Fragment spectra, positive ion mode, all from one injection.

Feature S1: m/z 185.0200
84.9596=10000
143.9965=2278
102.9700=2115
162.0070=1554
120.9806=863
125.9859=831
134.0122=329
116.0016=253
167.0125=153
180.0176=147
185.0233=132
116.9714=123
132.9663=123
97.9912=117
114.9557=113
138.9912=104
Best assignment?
Likely inorganic or metal-containing ion. Confidence 0.80. Retention time: 5.0 min.

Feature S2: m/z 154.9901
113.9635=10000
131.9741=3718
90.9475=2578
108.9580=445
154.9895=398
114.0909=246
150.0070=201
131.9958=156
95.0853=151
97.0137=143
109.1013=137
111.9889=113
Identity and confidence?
Likely inorganic or metal-containing ion. Confidence 0.80. Retention time: 5.0 min.

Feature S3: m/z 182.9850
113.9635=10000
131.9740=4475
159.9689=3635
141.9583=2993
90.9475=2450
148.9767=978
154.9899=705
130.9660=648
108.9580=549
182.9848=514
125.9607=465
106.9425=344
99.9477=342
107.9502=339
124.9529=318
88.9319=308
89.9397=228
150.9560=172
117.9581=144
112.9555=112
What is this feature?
Likely iron adduct ion: FeC5H7N2O2+. Confidence 0.91. Retention time: 5.0 min.

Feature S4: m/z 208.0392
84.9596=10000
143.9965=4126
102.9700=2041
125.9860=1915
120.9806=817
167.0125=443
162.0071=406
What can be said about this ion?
Likely calcium adduct ion: CaC7H10N3O2+. Confidence 0.80. Retention time: 5.1 min.

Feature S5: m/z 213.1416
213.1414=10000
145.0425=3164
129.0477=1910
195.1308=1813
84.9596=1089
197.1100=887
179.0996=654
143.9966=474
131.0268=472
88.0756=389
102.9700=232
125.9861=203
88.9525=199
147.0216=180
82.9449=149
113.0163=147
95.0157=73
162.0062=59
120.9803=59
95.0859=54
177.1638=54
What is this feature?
Losses from the precursor: H2O to 195.1308. No formula scored well. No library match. Retention time: 5.1 min.

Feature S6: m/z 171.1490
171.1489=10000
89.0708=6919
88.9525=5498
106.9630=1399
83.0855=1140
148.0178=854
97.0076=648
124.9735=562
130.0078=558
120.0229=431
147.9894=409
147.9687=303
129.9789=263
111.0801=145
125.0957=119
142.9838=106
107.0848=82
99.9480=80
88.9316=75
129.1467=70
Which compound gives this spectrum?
Likely formula C9H18N2O ([M+H]+, ion C9H19N2O+). Confidence 0.83. Retention time: 5.1 min.
Peaks: 171.1489 C9H19N2O+ (precursor); 89.0708 C3H9N2O+ loss of C6H10; 83.0855 C6H11+ loss of C3H8N2O

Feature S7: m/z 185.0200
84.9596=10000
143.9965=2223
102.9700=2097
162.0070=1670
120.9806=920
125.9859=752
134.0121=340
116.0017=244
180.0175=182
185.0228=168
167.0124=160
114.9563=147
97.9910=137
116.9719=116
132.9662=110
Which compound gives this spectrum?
Likely inorganic or metal-containing ion. Confidence 0.80. Retention time: 5.1 min.

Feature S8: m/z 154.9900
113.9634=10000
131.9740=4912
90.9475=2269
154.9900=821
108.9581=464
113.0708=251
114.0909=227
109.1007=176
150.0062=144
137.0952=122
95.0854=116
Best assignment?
Likely inorganic or metal-containing ion. Confidence 0.80. Retention time: 5.1 min.

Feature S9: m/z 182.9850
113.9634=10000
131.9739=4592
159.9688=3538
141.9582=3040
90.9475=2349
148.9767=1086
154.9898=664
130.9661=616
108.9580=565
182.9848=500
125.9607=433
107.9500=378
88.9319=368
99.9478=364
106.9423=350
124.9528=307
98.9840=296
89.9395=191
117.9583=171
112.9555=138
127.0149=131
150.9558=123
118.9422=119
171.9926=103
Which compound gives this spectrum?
Likely iron adduct ion: FeC5H7N2O2+. Confidence 0.91. Retention time: 5.1 min.

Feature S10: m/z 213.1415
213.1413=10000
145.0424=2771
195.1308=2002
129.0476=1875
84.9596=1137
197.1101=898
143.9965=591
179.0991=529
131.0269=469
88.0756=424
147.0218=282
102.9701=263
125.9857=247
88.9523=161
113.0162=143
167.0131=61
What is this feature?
Losses from the precursor: H2O to 195.1308. No formula scored well. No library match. Retention time: 5.2 min.

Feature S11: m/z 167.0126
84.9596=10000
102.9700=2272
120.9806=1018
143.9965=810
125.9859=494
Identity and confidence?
Likely inorganic or metal-containing ion. Confidence 0.80. Retention time: 5.2 min.

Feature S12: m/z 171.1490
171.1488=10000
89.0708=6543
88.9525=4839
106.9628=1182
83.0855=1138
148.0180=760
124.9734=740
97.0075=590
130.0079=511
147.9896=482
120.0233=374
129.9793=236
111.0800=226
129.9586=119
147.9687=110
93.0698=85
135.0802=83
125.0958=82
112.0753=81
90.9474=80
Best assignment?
Likely formula C9H18N2O ([M+H]+, ion C9H19N2O+). Confidence 0.83. Retention time: 5.2 min.
Peaks: 171.1488 C9H19N2O+ (precursor); 89.0708 C3H9N2O+ loss of C6H10; 83.0855 C6H11+ loss of C3H8N2O

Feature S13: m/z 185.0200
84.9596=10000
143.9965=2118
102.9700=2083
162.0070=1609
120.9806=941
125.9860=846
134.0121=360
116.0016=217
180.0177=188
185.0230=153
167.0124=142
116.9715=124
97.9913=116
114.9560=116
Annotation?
Likely inorganic or metal-containing ion. Confidence 0.80. Retention time: 5.2 min.

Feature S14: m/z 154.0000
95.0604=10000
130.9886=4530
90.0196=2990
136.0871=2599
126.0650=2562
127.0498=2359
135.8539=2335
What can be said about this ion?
No formula scored well. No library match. Retention time: 5.2 min.

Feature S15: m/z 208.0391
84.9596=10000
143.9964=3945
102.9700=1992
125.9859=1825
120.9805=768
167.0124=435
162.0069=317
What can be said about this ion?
Likely calcium adduct ion: CaC7H10N3O2+. Confidence 0.80. Retention time: 5.2 min.
